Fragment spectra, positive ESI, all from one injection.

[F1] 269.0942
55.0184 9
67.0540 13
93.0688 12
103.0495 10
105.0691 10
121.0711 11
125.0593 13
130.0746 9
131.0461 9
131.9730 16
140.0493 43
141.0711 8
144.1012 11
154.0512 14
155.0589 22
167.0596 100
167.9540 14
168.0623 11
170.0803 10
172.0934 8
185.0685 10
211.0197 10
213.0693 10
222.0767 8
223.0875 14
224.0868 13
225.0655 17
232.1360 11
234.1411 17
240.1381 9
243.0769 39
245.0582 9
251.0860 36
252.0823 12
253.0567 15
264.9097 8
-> C15H13N2O3+; most likely C15H12N2O3 as [M+H]+. No structure assigned. Estimated probability 0.85. RT = 306 s.
Peak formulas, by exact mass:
  55.0184: C3H3O+
  67.0540: C5H7+
  93.0688: C7H9+
  103.0495: C3H7N2O2+
  105.0691: C8H9+
  125.0593: C7H9O2+
  140.0493: C10H6N+
  154.0512: C10H6N2+•
  155.0589: C10H7N2+
  167.0596: C11H7N2+
  223.0875: C14H11N2O+
  225.0655: C13H9N2O2+
  243.0769: C13H11N2O3+

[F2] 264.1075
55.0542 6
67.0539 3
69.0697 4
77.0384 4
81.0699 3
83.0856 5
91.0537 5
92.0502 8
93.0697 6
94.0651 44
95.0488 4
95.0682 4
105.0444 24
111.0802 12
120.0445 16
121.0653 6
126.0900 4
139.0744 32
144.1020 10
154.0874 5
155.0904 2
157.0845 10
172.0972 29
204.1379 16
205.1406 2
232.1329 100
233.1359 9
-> Small ions: 172.0972 C8H14NO3+, 144.1020 C7H14NO2+, 121.0653 C8H9O+, 105.0444 C6H5N2+, 94.0651 C6H8N+, 92.0502 C6H6N+, 55.0542 C4H7+. Ranked ion formulas (unconfirmed): C14H18NO2S+ (72% of fragment height). RT = 308 s

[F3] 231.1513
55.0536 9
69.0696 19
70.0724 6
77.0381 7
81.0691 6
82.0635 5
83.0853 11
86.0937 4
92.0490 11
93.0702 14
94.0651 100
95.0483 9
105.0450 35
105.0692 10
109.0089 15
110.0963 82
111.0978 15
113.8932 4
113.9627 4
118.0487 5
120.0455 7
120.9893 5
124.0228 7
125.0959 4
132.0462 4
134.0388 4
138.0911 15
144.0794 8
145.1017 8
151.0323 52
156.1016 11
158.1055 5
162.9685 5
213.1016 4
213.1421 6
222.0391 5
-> C14H19N2O+; most likely C14H18N2O as [M+H]+. No structure assigned. Estimated probability 0.78. RT = 310 s.
Peak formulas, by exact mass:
  55.0536: C4H7+
  69.0696: C5H9+
  77.0381: C6H5+
  81.0691: C6H9+
  83.0853: C6H11+
  92.0490: C6H6N+
  93.0702: C7H9+
  94.0651: C6H8N+
  95.0483: C6H7O+
  105.0450: C6H5N2+
  105.0692: C8H9+
  110.0963: C7H12N+
  125.0959: C8H13O+
  138.0911: C8H12NO+
  144.0794: C10H10N+
  145.1017: C11H13+
Structure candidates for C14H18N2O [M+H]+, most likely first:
  7-cyano-N-phenylheptanamide, N#CCCCCCCC(=O)Nc1ccccc1 52%
  other 48%

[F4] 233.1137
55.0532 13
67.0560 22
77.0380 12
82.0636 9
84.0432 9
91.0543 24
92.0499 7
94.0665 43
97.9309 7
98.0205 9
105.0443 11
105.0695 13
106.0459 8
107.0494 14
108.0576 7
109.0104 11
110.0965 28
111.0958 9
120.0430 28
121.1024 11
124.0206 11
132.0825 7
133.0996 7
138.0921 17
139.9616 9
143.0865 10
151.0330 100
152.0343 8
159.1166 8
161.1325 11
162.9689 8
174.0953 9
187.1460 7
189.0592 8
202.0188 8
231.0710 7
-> [M+H]+ of C13H16N2S; a weak lead is N-Cyclohexyl-1,3-benzothiazol-2-amine, c1ccc2sc(NC3CCCCC3)nc2c1 or something close to it. Estimated probability 0.58. RT = 313 s.
Peak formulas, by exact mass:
  55.0532: C4H7+
  77.0380: C6H5+
  91.0543: C7H7+
  92.0499: C6H6N+
  105.0443: C6H5N2+
  105.0695: C8H9+
  109.0104: C6H5S+
  110.0965: C7H12N+
  124.0206: C6H6NS+
  151.0330: C7H7N2S+
  159.1166: C12H15+
  161.1325: C12H17+
Structure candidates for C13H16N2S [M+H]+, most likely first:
  N-Cyclohexyl-1,3-benzothiazol-2-amine, c1ccc2sc(NC3CCCCC3)nc2c1 43%
  other 57%

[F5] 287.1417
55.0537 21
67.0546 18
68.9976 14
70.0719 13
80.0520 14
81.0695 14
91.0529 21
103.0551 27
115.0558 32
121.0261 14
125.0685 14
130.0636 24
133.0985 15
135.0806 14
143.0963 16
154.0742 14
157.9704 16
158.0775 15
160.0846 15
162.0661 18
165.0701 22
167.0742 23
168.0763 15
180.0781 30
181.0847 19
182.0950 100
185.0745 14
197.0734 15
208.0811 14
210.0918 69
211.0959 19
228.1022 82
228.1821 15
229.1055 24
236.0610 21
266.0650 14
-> Ranked ion formulas (unconfirmed): C16H19N2O3+ (61% of fragment height). If right, neutral C16H18N2O3, [M+H]+. Under C16H19N2O3+: peaks explained: 228.1022 C14H14NO2+, 210.0918 C14H12NO+, 182.0950 C13H12N+, 181.0847 C10H13O3+, 165.0701 C13H9+, 135.0806 C9H11O+, 103.0551 C8H7+, 91.0529 C7H7+, 81.0695 C6H9+, 68.9976 C3HO2+, 67.0546 C5H7+, 55.0537 C4H7+. RT = 314 s

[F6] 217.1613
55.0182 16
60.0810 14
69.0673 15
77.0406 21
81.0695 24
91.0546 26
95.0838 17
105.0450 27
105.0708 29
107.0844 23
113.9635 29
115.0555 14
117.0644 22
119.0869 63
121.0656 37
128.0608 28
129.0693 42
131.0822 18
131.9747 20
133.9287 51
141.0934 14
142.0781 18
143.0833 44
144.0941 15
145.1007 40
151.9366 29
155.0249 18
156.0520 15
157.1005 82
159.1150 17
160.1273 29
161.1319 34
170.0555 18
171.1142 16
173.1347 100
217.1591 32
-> Composition C15H21O+; not identified further. Some main peaks are unassigned, so the spectrum may be mixed. RT = 316 s

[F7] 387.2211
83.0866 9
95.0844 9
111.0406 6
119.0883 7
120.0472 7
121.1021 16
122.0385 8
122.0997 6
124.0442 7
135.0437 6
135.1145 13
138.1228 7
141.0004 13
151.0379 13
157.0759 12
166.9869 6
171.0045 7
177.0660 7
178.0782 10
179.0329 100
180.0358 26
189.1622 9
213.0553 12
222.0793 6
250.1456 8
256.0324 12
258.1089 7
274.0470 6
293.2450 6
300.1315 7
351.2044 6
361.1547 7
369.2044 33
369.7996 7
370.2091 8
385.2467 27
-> C23H31O5+; most likely C23H30O5 as [M+H]+. No structure assigned. Estimated probability 0.83. RT = 328 s.
Peak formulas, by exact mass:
  95.0844: C7H11+
  135.0437: C8H7O2+
  151.0379: C8H7O3+
  178.0782: C14H10+•
  179.0329: C9H7O4+
  189.1622: C14H21+
  213.0553: C13H9O3+
  369.2044: C23H29O4+
Structure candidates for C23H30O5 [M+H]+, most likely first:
  Stachybotrydial, CC1CCC2C(C)(C)C(O)CCC2(C)C12Cc1c(O)cc(C=O)c(C=O)c1O2 19%
  Stachartin B, CC1CCC2C(C)(C)C(O)CCC2(C)C12Cc1c(O)cc3c(c1O2)C(=O)OC3 6%
  Stachybotrane A, CC1CCC2C(C)(C)C(O)CCC2(C)C12Cc1c(O)cc3c(c1O2)COC3=O 5%
  other 70%

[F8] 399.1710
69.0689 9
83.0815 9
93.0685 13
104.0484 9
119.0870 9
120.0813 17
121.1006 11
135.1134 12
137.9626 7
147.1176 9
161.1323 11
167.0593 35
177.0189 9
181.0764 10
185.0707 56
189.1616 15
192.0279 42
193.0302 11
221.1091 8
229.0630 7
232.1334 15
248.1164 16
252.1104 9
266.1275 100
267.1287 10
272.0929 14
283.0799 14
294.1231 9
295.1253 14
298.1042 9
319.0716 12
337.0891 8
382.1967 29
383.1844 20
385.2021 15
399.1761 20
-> C20H23N4O5+; most likely C20H22N4O5 as [M+H]+. No structure assigned. This scan alone may not settle the call. Estimated probability 0.85. RT = 330 s.
Peak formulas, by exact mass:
  69.0689: C5H9+
  104.0484: C7H6N+
  120.0813: C8H10N+
  121.1006: C9H13+
  135.1134: C5H15N2O2+
  147.1176: C11H15+
  161.1323: C12H17+
  167.0593: C11H7N2+
  177.0189: C9H5O4+
  181.0764: C12H9N2+
  185.0707: C11H9N2O+
  192.0279: C9H6NO4+
  229.0630: C17H9O+
  232.1334: C14H18NO2+
  248.1164: C16H14N3+
  266.1275: C16H16N3O+
  272.0929: C15H14NO4+
  294.1231: C17H16N3O2+
Structure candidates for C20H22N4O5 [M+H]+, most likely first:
  CC(C)C(NC(=O)c1cc2c(cn1)[nH]c1ccccc12)C(=O)NC(CO)C(=O)O (in silico) 17%
  other 83%

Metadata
MS platform: Xevo G2 Q-Tof
This injection: run type: medium control; treatment: SAHA (HDAC inhibitor)
Dataset: Stachybotrys at
MassIVE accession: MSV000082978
